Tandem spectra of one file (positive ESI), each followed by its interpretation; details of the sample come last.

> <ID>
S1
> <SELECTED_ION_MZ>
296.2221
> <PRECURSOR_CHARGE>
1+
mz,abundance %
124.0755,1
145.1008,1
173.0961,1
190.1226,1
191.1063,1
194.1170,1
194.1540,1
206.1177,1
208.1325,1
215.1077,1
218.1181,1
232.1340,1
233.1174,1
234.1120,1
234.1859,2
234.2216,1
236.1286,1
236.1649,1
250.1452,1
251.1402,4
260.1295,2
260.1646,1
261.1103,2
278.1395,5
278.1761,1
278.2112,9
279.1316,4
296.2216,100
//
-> Ion formula probably C17H30NO3+. Eluted at 3.8 min.

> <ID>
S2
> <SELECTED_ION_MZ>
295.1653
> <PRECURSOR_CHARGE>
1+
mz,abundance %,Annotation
109.0648,5,C7H9O+
119.0856,5,C9H11+
124.0757,7,C7H10NO+
138.0914,5,C8H12NO+
145.1014,4,C11H13+
147.0805,5,C10H11O+
161.0962,5,C11H13O+
171.1172,5,C13H15+
173.0961,4,C12H13O+
175.1121,5,C12H15O+
177.0910,5,C11H13O2+
189.0910,5,C12H13O2+
189.1275,7,C13H17O+
190.1224,5,C12H16NO+
213.1277,4,
217.1220,6,C14H17O2+ (loss of CH6N2O2)
231.1372,7,
232.1330,6,C14H18NO2+ (loss of CH5NO2)
236.1279,4,C13H18NO3+ (loss of C2H5NO)
250.1449,8,C14H20NO3+ (loss of CH3NO)
254.1366,6,
259.1349,10,
260.1288,5,C15H18NO3+ (loss of H2O + NH3)
263.1390,4,C14H19N2O3+ (loss of CH4O)
277.1160,7,
277.1522,24,
278.1380,21,C15H20NO4+ (loss of NH3)
295.1653,100,C15H23N2O4+ (precursor)
//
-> Ion formula probably C15H23N2O4+. Eluted at 3.8 min.

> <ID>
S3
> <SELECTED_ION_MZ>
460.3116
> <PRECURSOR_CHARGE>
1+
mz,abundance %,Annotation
87.0443,5,C4H7O2+
89.0599,100,C4H9O2+
95.0493,3,
107.0701,3,
131.0706,3,
133.0861,91,C6H13O3+
133.1240,2,
140.0682,6,
177.1124,33,C8H17O4+
221.1386,4,
283.1758,5,C12H27O7+
327.2015,5,C14H31O8+
379.4197,2,
407.1714,4,
415.2549,35,C18H39O10+ (loss of C2H7N)
443.1768,2,
460.3177,4,
//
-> Tentatively PEG-10EO, CCOCCOCCOCCOCCOCCOCCOCCOCCOCCO (C20H42O10, [M+NH4]+). Class: Organooxygen compounds. Eluted at 3.9 min.
Structure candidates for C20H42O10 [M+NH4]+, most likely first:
PEG-10EO, CCOCCOCCOCCOCCOCCOCCOCCOCCOCCO (0.54)
other (0.46)

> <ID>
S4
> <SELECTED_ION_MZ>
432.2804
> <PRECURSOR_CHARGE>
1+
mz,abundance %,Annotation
87.0442,5,C4H7O2+
89.0598,100,C4H9O2+ from *CCOCCO
131.0704,2,
133.0860,65,C6H13O3+ from *CCOCCOCCO
177.1123,18,C8H17O4+ from *CCOCCOCCOCCO
221.1385,3,
415.2540,16,C18H39O10+ (loss of NH3)
//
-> [M+NH4]+ of C18H38O10, probably Nonaethylene glycol, OCCOCCOCCOCCOCCOCCOCCOCCOCCO. Class: Organooxygen compounds. Eluted at 3.9 min.
Structure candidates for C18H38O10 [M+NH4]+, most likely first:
Nonaethylene glycol, OCCOCCOCCOCCOCCOCCOCCOCCOCCO (0.88)
other (0.12)

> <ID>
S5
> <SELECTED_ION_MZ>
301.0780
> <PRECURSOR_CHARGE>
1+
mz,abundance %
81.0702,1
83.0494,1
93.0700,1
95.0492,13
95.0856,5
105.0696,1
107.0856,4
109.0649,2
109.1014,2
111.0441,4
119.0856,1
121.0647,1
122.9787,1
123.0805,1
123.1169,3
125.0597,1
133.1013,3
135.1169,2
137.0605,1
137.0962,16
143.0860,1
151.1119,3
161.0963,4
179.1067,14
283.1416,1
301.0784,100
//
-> Low-mass fragments fit 137.0962 C9H13O+, 123.0805 C8H11O+, 111.0441 C6H7O2+, 109.0649 C7H9O+, 107.0856 C8H11+, 105.0696 C8H9+, 95.0856 C7H11+, 95.0492 C6H7O+, 93.0700 C7H9+, 81.0702 C6H9+. Ranked ion formulas (unconfirmed): C13H18ClN2O2S+ (score 0.13, explains 98%). Eluted at 3.6 min.

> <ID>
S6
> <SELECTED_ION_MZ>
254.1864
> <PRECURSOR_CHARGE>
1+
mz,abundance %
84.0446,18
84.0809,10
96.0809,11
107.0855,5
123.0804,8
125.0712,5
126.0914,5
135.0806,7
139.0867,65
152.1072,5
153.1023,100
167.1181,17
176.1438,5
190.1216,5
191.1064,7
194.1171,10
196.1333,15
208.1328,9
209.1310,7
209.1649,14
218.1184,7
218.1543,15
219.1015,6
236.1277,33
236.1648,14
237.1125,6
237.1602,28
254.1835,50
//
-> Losses from the precursor: NH3 to 237.1602, CH3NO to 209.1649. Low-mass fragments fit 167.1181 C9H15N2O+, 153.1023 C8H13N2O+, 152.1072 C9H14NO+, 139.0867 C7H11N2O+, 135.0806 C9H11O+, 126.0914 C7H12NO+, 125.0712 C6H9N2O+, 123.0804 C8H11O+, 107.0855 C8H11+, 96.0809 C6H10N+, 84.0809 C5H10N+, 84.0446 C4H6NO+. Commonly read as 84.0446 (glutamate or glutamine fragment), though other structures fit. Eluted at 3.8 min.

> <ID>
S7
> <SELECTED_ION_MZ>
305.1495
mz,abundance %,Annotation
119.0854,3,C9H11+
124.0758,3,C7H10NO+
157.1015,5,C12H13+
161.0962,3,C11H13O+
171.1174,4,C13H15+
173.0963,3,C12H13O+
185.0967,3,C13H13O+
190.0860,5,C11H12NO2+
199.1117,5,C14H15O+
200.1072,3,C13H14NO+
213.1271,3,C15H17O+ (loss of CH4N2O3)
235.1113,4,
241.1216,5,
241.1584,3,
242.1179,3,C15H16NO2+ (loss of CH5NO2)
245.1206,3,
245.1260,3,
246.1140,3,
259.1427,4,
260.1269,5,
264.1215,7,
269.1194,3,
269.1501,4,
273.1230,4,C15H17N2O3+ (loss of CH4O)
287.1363,16,
287.1677,5,
288.1227,21,C16H18NO4+ (loss of NH3)
305.1494,100,C16H21N2O4+ (precursor)
//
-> Ion formula probably C16H21N2O4+. Eluted at 3.9 min.

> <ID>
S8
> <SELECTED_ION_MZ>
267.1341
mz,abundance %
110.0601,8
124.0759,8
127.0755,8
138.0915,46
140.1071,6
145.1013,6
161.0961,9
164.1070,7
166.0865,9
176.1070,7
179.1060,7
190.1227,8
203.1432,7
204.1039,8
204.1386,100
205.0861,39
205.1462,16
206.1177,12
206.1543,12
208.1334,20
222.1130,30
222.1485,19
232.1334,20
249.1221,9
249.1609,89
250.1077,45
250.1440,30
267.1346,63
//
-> Ion formula probably C13H19N2O4+. Eluted at 3.8 min.

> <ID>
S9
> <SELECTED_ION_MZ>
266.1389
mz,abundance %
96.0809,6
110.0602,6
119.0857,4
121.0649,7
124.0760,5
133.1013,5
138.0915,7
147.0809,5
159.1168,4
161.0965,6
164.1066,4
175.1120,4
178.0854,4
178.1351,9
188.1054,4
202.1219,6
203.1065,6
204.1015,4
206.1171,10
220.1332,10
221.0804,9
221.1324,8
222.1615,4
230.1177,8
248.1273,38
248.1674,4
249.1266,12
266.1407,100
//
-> Losses from the precursor: H2O to 248.1273, C2H7N to 221.0804, CH2O2 to 220.1332, C2H4O2 to 206.1171. Low-mass fragments fit 159.1168 C12H15+, 138.0915 C8H12NO+, 133.1013 C10H13+, 124.0760 C7H10NO+, 121.0649 C8H9O+, 119.0857 C9H11+, 110.0602 C6H8NO+, 96.0809 C6H10N+. Eluted at 3.7 min.

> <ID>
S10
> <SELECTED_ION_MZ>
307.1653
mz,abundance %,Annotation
122.0601,5,C7H8NO+
124.0759,6,C7H10NO+
145.1013,4,C11H13+
152.0705,6,C8H10NO2+
159.1167,5,C12H15+
161.0964,4,C11H13O+
173.0961,4,C12H13O+
175.1115,5,C12H15O+
187.1119,4,C13H15O+
201.1273,6,C14H17O+
229.1231,5,C15H17O2+ (loss of CH6N2O2)
243.1386,5,
244.1351,5,
246.1129,6,C14H16NO3+ (loss of C2H7NO)
247.1476,5,
248.1278,4,C14H18NO3+ (loss of C2H5NO)
261.1227,7,C14H17N2O3+ (loss of C2H6O)
262.1426,6,
266.1367,9,
271.1348,6,
272.1291,5,C16H18NO3+ (loss of H2O + NH3)
275.1443,5,
279.1708,5,C15H23N2O3+ (loss of CO)
289.1168,9,
289.1530,20,
290.1026,5,
290.1411,9,
307.1664,100,C16H23N2O4+ (precursor)
//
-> Ion formula probably C16H23N2O4+. This scan alone may not settle the call. Eluted at 3.6 min.

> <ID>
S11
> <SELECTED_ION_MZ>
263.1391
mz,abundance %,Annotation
110.0602,3,C6H8NO+
119.0856,3,C9H11+
124.0759,4,C7H10NO+
136.0758,2,C8H10NO+
148.0757,3,C9H10NO+
150.0914,2,C9H12NO+
157.1014,3,C12H13+
162.0914,5,C10H12NO+
175.1120,5,C12H15O+ (loss of C2H4N2O2)
176.1071,4,C11H14NO+ (loss of C3H5NO2)
178.0858,2,C10H12NO2+ (loss of C4H7NO)
190.0865,3,C11H12NO2+ (loss of C3H7NO)
190.1230,5,C12H16NO+ (loss of C2H3NO2)
199.1115,2,
200.1068,4,C13H14NO+ (loss of CH5NO2)
202.1231,4,C13H16NO+ (loss of CH3NO2)
203.1071,3,C13H15O2+ (loss of CH4N2O)
204.1023,3,C12H14NO2+ (loss of C2H5NO)
206.1183,4,C12H16NO2+ (loss of C2H3NO)
217.1226,2,
218.1180,11,C13H16NO2+ (loss of CH3NO)
221.1302,2,
222.1116,4,
228.1020,3,C14H14NO2+ (loss of H2O + NH3)
235.1454,3,C13H19N2O2+ (loss of CO)
245.1306,16,
246.1125,12,C14H16NO3+ (loss of NH3)
263.1403,100,C14H19N2O3+ (precursor)
//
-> Ion formula C14H19N2O3+; adduct and structure open. Eluted at 3.6 min.

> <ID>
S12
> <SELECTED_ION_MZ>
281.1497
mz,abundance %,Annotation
109.0649,7,C7H9O+
119.0856,5,C9H11+
124.0758,10,C7H10NO+
135.0805,5,C9H11O+
140.0707,5,C7H10NO2+
147.1172,5,C11H15+
157.1015,5,C12H13+
171.1172,5,C13H15+
175.1117,11,C12H15O+
176.1070,5,C11H14NO+
177.0906,5,C11H13O2+
181.0860,14,C10H13O3+
193.1214,6,
199.1121,5,
203.1067,12,C13H15O2+ (loss of CH6N2O2)
208.1333,6,C12H18NO2+ (loss of C2H3NO2)
217.1221,10,
218.1177,7,C13H16NO2+ (loss of CH5NO2)
220.1338,6,C13H18NO2+ (loss of CH3NO2)
227.1074,5,
236.1283,23,C13H18NO3+ (loss of CH3NO)
245.1155,13,
246.1133,5,C14H16NO3+ (loss of H2O + NH3)
249.1241,5,C13H17N2O3+ (loss of CH4O)
253.1546,5,C13H21N2O3+ (loss of CO)
263.1300,33,
264.1227,28,C14H18NO4+ (loss of NH3)
281.1495,100,C14H21N2O4+ (precursor)
//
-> Ion formula probably C14H21N2O4+. Eluted at 3.9 min.

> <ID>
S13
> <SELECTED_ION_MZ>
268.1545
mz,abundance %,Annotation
86.0602,17,C4H8NO+
95.0856,8,C7H11+
107.0856,5,C8H11+
123.0805,55,C8H11O+
138.0915,9,C8H12NO+
139.0951,9,
183.1020,10,C10H15O3+ (loss of C4H7NO)
186.1127,14,C9H16NO3+ (loss of C5H6O)
190.1220,6,C12H16NO+ (loss of C2H6O3)
204.1373,8,
205.1418,37,
206.0895,6,
206.1187,5,C12H16NO2+ (loss of C2H6O2)
206.1503,8,
207.1570,5,
208.1333,8,C12H18NO2+ (loss of C2H4O2)
208.1693,11,
209.1344,6,
223.1468,12,
232.1332,8,C14H18NO2+ (loss of 2 H2O)
234.1132,8,C13H16NO3+ (loss of CH6O)
250.1044,5,
250.1436,22,C14H20NO3+ (loss of H2O)
250.1635,24,
250.1826,8,
251.1105,5,
251.1409,35,
268.1560,100,C14H22NO4+ (precursor)
//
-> Ion formula probably C14H22NO4+. Eluted at 3.8 min.

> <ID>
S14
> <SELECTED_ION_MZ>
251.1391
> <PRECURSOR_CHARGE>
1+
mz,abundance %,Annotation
93.0699,4,C7H9+
107.0852,4,C8H11+
110.0602,4,C6H8NO+
119.0855,4,C9H11+
124.0757,7,C7H10NO+
138.0914,6,C8H12NO+
145.1010,6,C11H13+
150.0914,4,C9H12NO+
159.1170,4,C12H15+ (loss of CH4N2O3)
161.0960,4,C11H13O+ (loss of C2H6N2O2)
163.1119,6,C11H15O+ (loss of C2H4N2O2)
164.1071,10,C10H14NO+ (loss of C3H5NO2)
173.0962,5,C12H13O+ (loss of CH6N2O2)
178.1226,6,C11H16NO+ (loss of C2H3NO2)
187.1116,5,
188.1068,11,C12H14NO+ (loss of CH5NO2)
190.1229,6,C12H16NO+ (loss of CH3NO2)
191.1059,6,C12H15O2+ (loss of CH4N2O)
192.1019,6,C11H14NO2+ (loss of C2H5NO)
205.1221,5,
206.1176,31,C12H16NO2+ (loss of CH3NO)
209.1294,5,C11H17N2O2+ (loss of C2H2O)
210.1123,4,C11H16NO3+ (loss of C2H3N)
216.1020,6,C13H14NO2+ (loss of H2O + NH3)
223.1455,4,
233.1276,18,
234.1126,28,C13H16NO3+ (loss of NH3)
251.1384,100,C13H19N2O3+ (precursor)
//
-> C13H19N2O3+; most likely C13H18N2O3 as [M+H]+. No structure assigned. Eluted at 3.8 min.

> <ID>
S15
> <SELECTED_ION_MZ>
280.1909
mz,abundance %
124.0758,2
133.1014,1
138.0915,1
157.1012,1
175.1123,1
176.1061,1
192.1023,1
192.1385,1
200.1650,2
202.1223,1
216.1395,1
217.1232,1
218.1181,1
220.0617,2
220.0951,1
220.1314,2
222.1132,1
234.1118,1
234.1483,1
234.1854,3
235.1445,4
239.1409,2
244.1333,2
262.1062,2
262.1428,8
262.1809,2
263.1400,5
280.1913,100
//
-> C16H26NO3+; most likely C16H25NO3 as [M+H]+. No structure assigned. Eluted at 3.8 min.

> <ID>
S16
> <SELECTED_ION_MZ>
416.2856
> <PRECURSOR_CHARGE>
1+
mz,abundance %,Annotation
83.0495,2,
87.0440,3,
89.0598,100,C4H9O2+
95.0492,3,
109.0647,3,
113.0596,2,
124.0759,3,
133.0860,91,C6H13O3+
140.0687,2,
163.0745,2,
177.1124,31,C8H17O4+
221.1388,5,C10H21O5+
239.1502,4,
243.1382,3,
283.1753,7,C12H27O7+
301.1545,3,
318.2790,3,
327.2014,6,C14H31O8+ (loss of C4H11NO)
345.1317,5,
345.1703,3,
363.1423,5,
363.1818,3,
371.2282,53,C16H35O9+ (loss of C2H7N)
375.1436,8,
380.1607,3,
381.1550,5,
398.1679,9,
399.1615,5,
//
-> C18H42NO9+; most likely C18H38O9 as [M+NH4]+. No structure assigned. Class: Organooxygen compounds. Eluted at 3.7 min.
Structure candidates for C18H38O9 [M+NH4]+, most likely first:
3,6,9,12,15,18,21,24-octaoxahexacosan-1-ol, CCOCCOCCOCCOCCOCCOCCOCCOCCO (0.41)
other (0.59)

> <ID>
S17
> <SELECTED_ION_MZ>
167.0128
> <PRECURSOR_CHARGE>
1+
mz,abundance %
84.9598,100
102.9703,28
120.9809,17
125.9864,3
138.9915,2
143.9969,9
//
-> Reads as inorganic or metal-containing ion. Eluted at 3.9 min.

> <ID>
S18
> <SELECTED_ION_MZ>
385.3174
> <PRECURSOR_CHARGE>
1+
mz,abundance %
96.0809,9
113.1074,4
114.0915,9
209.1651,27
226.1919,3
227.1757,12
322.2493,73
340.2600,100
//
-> Losses from the precursor: C2H7N to 340.2600. Ranked ion formulas (unconfirmed): C20H41N4O3+ (score 0.79, explains 100%). The first would be C20H40N4O3 as [M+H]+. Assuming C20H41N4O3+: peaks explained: 340.2600 C18H34N3O3+, 322.2493 C18H32N3O2+, 227.1757 C12H23N2O2+, 209.1651 C12H21N2O+, 114.0915 C6H12NO+, 113.1074 C6H13N2+, 96.0809 C6H10N+. Eluted at 3.8 min.

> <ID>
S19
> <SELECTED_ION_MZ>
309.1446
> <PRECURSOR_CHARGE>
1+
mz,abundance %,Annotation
124.0758,19,C7H10NO+
138.0914,10,C8H12NO+
140.0705,4,C7H10NO2+
150.0916,5,C9H12NO+
152.0706,4,C8H10NO2+
154.0865,7,C8H12NO2+
157.1014,4,C12H13+
159.1169,4,C12H15+
161.0959,5,C11H13O+
166.0863,13,C9H12NO2+
175.1118,4,C12H15O+
187.1125,4,C13H15O+
203.1065,6,C13H15O2+
229.1591,5,
245.1194,4,
245.1542,4,
246.1121,9,C14H16NO3+ (loss of CH5NO2)
248.1267,5,
249.1227,4,C13H17N2O3+ (loss of C2H4O2)
263.1409,7,
264.1223,14,C14H18NO4+ (loss of CH3NO)
273.1190,7,
273.1502,8,
274.1078,5,C15H16NO4+ (loss of H2O + NH3)
291.1322,29,
291.1669,10,
292.1144,14,
309.1440,100,C15H21N2O5+ (precursor)
//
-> Ion formula C15H21N2O5+; adduct and structure open. Eluted at 3.6 min.

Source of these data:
Source given for the study: environmental samples
Instrument: Q Exactive
Study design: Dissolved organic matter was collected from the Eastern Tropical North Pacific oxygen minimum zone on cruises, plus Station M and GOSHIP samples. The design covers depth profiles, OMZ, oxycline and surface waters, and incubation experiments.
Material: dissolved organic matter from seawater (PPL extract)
Extract: solid phase extraction (PPL), methanol
Method: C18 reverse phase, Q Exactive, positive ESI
Data set: Lab ETNP 2017 and 2018
MassIVE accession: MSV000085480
